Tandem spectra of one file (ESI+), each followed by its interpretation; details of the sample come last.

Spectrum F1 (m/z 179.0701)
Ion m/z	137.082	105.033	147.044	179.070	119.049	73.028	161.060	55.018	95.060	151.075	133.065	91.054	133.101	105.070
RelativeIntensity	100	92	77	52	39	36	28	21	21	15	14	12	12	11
ion	-	C7H5O+ (C3H6O2 lost)	C9H7O2+ (CH4O lost)	C10H11O3+ precursor	C8H7O+ (C2H4O2 lost)	C3H5O2+ (C7H6O lost)	C10H9O2+ (H2O lost)	C3H3O+ (C7H8O2 lost)	-	C9H11O2+ (CO lost)	C9H9O+ (CH2O2 lost)	C7H7+ (C3H4O3 lost)	-	C8H9+ (C2H2O3 lost)
-> Ion formula C10H11O3+; adduct and structure open. Eluted at 0.1 min.

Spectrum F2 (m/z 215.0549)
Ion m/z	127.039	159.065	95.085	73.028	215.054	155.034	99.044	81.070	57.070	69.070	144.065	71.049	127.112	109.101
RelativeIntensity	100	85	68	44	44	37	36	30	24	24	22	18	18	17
ion	C6H7O3+ (C3H4O3 lost)	C7H11O4+ (C2O2 lost)	-	C3H5O2+ (C6H6O4 lost)	C9H11O6+ precursor	C7H7O4+ (C2H4O2 lost)	C5H7O2+ (C4H4O4 lost)	C6H9+ (C3H2O6 lost)	-	C5H9+ (C4H2O6 lost)	-	C4H7O+ (C5H4O5 lost)	-	-
-> Likely formula C9H10O6 ([M+H]+, ion C9H11O6+). Eluted at 0.1 min.

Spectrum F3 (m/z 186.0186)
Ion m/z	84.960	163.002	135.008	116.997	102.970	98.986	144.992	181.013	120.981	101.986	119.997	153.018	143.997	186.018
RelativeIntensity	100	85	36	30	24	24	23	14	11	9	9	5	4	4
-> Probably not a sample metabolite as such: calcium adduct ion, CaC4H8N3O3+. Eluted at 0.3 min.

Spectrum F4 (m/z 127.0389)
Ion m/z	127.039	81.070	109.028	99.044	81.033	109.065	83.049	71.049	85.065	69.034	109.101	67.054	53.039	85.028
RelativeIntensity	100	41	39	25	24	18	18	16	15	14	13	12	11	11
ion	C6H7O3+ precursor	-	C6H5O2+ (H2O lost)	C5H7O2+ (CO lost)	C5H5O+ (CH2O2 lost)	-	C5H7O+ (CO2 lost)	C4H7O+ (C2O2 lost)	-	C4H5O+ (C2H2O2 lost)	-	-	C4H5+ (C2H2O3 lost)	C4H5O2+ (C2H2O lost)
-> Ion formula C6H7O3+; adduct and structure open. Eluted at 0.1 min.

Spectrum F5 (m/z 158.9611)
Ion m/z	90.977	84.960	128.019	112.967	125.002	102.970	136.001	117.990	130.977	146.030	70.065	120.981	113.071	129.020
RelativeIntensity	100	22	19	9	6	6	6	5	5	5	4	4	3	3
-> Reads as inorganic or metal-containing ion. Eluted at 0.2 min.

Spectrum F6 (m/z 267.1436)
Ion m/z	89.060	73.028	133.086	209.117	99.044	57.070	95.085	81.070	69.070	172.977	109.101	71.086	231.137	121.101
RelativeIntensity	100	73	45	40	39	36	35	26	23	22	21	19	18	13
ion	C4H9O2+ (C7H14O5 lost)	C3H5O2+ (C8H18O5 lost)	C6H13O3+ (C5H10O4 lost)	-	C5H7O2+ (C6H16O5 lost)	C4H9+	C7H11+ (C4H12O7 lost)	C6H9+ (C5H14O7 lost)	C5H9+ (C6H14O7 lost)	-	C8H13+ (C3H10O7 lost)	C5H11+ (C6H12O7 lost)	-	C9H13+ (C2H10O7 lost)
-> Likely formula C11H22O7 ([M+H]+, ion C11H23O7+). A better scan would help confirm this. Eluted at 0.1 min.
Candidates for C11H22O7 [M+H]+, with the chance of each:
- O=COCCOCCOCCOCCOCCO (in silico) (15%)
- other (85%)

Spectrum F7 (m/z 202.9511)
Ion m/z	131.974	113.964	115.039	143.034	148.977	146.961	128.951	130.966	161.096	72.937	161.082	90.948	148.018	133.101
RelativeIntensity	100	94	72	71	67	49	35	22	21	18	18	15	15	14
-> Probably not a sample metabolite as such: iron adduct ion, FeC4H5NO5+. Eluted at 0.2 min.

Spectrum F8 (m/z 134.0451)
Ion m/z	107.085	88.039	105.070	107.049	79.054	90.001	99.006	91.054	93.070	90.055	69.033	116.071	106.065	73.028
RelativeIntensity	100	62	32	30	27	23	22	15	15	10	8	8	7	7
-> Likely formula C4H7NO4 ([M+H]+, ion C4H8NO4+). Eluted at 0.2 min.

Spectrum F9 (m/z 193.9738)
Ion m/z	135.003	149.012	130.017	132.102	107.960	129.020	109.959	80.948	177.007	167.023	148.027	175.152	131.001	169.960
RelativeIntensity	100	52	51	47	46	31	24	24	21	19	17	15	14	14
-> No formula scored well. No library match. Eluted at 0.3 min.

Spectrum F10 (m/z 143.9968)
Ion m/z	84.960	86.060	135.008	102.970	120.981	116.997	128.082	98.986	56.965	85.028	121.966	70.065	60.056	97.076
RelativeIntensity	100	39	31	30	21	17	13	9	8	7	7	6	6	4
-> No formula scored well. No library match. Eluted at 0.3 min.

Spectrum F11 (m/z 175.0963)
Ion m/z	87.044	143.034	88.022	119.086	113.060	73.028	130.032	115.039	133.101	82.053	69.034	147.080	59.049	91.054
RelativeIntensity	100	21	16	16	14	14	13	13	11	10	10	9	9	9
ion	C4H7O2+ (C4H8O2 lost)	-	-	-	C6H9O2+ (C2H6O2 lost)	C3H5O2+ (C5H10O2 lost)	-	C5H7O3+ (C3H8O lost)	-	-	C4H5O+ (C4H10O3 lost)	-	C3H7O+ (C5H8O3 lost)	C7H7+ (CH8O4 lost)
-> Best ion formula, uncertain: C8H15O4+. Eluted at 0.1 min.

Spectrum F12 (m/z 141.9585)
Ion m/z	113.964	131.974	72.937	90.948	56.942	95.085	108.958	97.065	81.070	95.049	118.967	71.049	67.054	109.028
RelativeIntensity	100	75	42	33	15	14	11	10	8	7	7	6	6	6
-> Reads as inorganic or metal-containing ion. Eluted at 0.1 min.

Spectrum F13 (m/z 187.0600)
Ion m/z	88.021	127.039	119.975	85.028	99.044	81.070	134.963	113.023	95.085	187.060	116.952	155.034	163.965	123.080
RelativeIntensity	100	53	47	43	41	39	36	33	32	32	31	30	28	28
ion	-	C6H7O3+ (C2H4O2 lost)	-	C4H5O2+ (C4H6O3 lost)	C5H7O2+ (C3H4O3 lost)	C6H9+ (C2H2O5 lost)	-	C5H5O3+ (C3H6O2 lost)	-	C8H11O5+ precursor	-	C7H7O4+ (CH4O lost)	-	-
-> Likely formula C8H10O5 ([M+H]+, ion C8H11O5+). A better scan would help confirm this. Eluted at 0.2 min.

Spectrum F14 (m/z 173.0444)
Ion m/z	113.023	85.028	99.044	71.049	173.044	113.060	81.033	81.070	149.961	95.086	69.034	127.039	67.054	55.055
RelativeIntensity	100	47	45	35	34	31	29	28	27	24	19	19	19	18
ion	C5H5O3+ (C2H4O2 lost)	C4H5O2+ (C3H4O3 lost)	C5H7O2+ (C2H2O3 lost)	C4H7O+ (C3H2O4 lost)	C7H9O5+ precursor	-	C5H5O+ (C2H4O4 lost)	-	-	-	C4H5O+ (C3H4O4 lost)	C6H7O3+ (CH2O2 lost)	C5H7+ (C2H2O5 lost)	C4H7+ (C3H2O5 lost)
-> Best ion formula, uncertain: C7H9O5+. Eluted at 0.1 min.

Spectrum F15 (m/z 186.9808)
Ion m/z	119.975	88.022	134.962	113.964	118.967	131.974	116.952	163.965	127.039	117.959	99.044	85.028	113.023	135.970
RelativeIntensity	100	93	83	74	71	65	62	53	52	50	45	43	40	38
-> Reads as inorganic or metal-containing ion. Eluted at 0.2 min.

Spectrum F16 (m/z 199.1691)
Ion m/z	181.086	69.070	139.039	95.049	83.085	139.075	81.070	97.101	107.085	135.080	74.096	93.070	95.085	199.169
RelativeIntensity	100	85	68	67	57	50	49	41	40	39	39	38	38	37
ion	-	C5H9+ (C7H14O2 lost)	-	C6H7O+ (C6H16O lost)	C6H11+ (C6H12O2 lost)	-	C6H9+ (C6H14O2 lost)	C7H13+ (C5H10O2 lost)	C8H11+ (C4H12O2 lost)	-	-	C7H9+ (C5H14O2 lost)	C7H11+ (C5H12O2 lost)	C12H23O2+ precursor
-> Likely formula C12H22O2 ([M+H]+, ion C12H23O2+). Eluted at 0.1 min.
Candidates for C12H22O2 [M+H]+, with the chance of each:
- 5-Dodecanolide, CCCCCCCC1CCCC(=O)O1 (14%)
- 3Z-Decenyl acetate, CCCCCCC=CCCOC(C)=O (4%)
- other (82%)

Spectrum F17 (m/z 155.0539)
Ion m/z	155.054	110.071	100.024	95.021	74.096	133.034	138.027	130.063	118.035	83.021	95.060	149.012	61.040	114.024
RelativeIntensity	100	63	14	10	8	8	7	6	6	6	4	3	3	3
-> Likely formula C3H8N4O2 ([M+Na]+, ion C3H8N4NaO2+). Eluted at 0.3 min.

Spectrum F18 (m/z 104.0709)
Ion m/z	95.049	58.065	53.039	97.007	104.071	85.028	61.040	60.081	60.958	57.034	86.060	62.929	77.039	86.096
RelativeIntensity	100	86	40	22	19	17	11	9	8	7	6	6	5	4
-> Best ion formula, uncertain: C4H10NO2+. Eluted at 0.2 min.

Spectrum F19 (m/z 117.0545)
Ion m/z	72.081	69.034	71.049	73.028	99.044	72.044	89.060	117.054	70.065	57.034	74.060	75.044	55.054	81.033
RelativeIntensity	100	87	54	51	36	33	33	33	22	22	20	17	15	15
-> Precursor loses H2O to 99.044, CO to 89.060, CH2O2 to 71.049, C2H4O2 to 57.034. Small ions: 99.044 C5H7O2+, 89.060 C4H9O2+, 75.044 C3H7O2+, 73.028 C3H5O2+, 72.044 C3H6NO+, 71.049 C4H7O+, 69.034 C4H5O+, 57.034 C3H5O+, 55.054 C4H7+. No formula scored well. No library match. Eluted at 0.1 min.

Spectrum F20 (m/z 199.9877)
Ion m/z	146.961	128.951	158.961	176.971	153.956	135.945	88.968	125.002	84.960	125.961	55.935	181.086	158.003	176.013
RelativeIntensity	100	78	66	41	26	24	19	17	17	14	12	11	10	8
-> Probably not a sample metabolite as such: iron adduct ion, FeC5H8N2O3+. Eluted at 0.2 min.

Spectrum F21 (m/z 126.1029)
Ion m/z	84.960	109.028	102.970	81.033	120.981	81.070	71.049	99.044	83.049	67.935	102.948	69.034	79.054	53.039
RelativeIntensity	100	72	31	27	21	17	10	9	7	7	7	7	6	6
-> Small ions: 83.049 C5H7O+, 81.070 C6H9+, 79.054 C6H7+, 71.049 C4H7O+, 69.034 C4H5O+, 53.039 C4H5+. No formula scored well. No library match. Eluted at 0.2 min.

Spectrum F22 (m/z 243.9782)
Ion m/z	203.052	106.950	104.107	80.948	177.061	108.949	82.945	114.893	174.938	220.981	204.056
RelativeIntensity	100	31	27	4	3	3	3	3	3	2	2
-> Reads as inorganic or metal-containing ion. A better scan would help confirm this. Eluted at 0.2 min.

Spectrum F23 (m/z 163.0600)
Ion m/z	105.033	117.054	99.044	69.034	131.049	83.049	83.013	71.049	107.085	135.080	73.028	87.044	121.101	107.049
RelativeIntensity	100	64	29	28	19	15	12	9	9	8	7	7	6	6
ion	-	C5H9O3+ (CH2O2 lost)	C5H7O2+ (CH2O2 + H2O lost)	C4H5O+ (C2H6O4 lost)	-	C5H7O+ (CH4O4 lost)	C4H3O2+ (C2H8O3 lost)	C4H7O+ (C2H4O4 lost)	-	-	C3H5O2+ (C3H6O3 lost)	C4H7O2+ (C2H4O3 lost)	-	-
-> Ion formula C6H11O5+; adduct and structure open. Eluted at 0.1 min.

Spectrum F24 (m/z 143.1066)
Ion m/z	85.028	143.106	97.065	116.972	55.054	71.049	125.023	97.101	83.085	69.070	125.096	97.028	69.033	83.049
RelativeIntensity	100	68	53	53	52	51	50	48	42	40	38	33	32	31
ion	C4H5O2+ (C4H10 lost)	C8H15O2+ precursor	C6H9O+ (C2H6O lost)	-	C4H7+ (C4H8O2 lost)	C4H7O+ (C4H8O lost)	-	C7H13+ (CH2O2 lost)	C6H11+ (C2H4O2 lost)	C5H9+ (C3H6O2 lost)	C8H13O+ (H2O lost)	-	C4H5O+ (C4H10O lost)	C5H7O+ (C3H8O lost)
-> Likely formula C8H14O2 ([M+H]+, ion C8H15O2+). Eluted at 0.1 min.

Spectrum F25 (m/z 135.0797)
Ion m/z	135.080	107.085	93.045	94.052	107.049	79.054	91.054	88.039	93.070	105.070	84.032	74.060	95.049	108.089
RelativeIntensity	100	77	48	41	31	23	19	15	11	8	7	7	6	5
ion	C9H11O+ precursor	C8H11+ (CO lost)	-	-	C7H7O+ (C2H4 lost)	C6H7+ (C3H4O lost)	C7H7+ (C2H4O lost)	-	C7H9+ (C2H2O lost)	C8H9+ (CH2O lost)	-	-	-	-
-> Best ion formula, uncertain: C9H11O+. A better scan would help confirm this. Eluted at 0.1 min.

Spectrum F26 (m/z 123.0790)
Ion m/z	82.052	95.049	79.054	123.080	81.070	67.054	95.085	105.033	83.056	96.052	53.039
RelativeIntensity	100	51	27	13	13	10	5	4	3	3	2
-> Ion formula C8H11O+; adduct and structure open. Eluted at 0.0 min.

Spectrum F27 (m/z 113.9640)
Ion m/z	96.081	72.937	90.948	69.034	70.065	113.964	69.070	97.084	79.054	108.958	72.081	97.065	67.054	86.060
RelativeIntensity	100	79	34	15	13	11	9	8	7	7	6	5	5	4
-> Probably not a sample metabolite as such: iron adduct ion, FeC2H4NO+. A better scan would help confirm this. Eluted at 0.2 min.

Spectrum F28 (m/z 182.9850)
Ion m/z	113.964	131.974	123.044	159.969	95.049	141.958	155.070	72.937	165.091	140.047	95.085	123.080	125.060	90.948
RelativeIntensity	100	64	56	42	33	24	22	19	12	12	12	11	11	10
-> Probably not a sample metabolite as such: iron adduct ion, FeC5H7N2O2+. Eluted at 0.1 min.

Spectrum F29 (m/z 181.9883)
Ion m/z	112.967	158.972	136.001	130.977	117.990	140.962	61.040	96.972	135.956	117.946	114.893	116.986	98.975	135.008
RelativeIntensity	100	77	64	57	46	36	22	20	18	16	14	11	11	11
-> Reads as inorganic or metal-containing ion. A better scan would help confirm this. Eluted at 0.2 min.

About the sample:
Source given for the study: built environment
Acquired on: Q Exactive
Material: metal surface swab
Setting: teaching building
Extract: 50% ethanol
Method: C18 positive ESI Q Exactive Plus
Surface location: stair_handrail
Title: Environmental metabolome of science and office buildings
Keywords: built environment
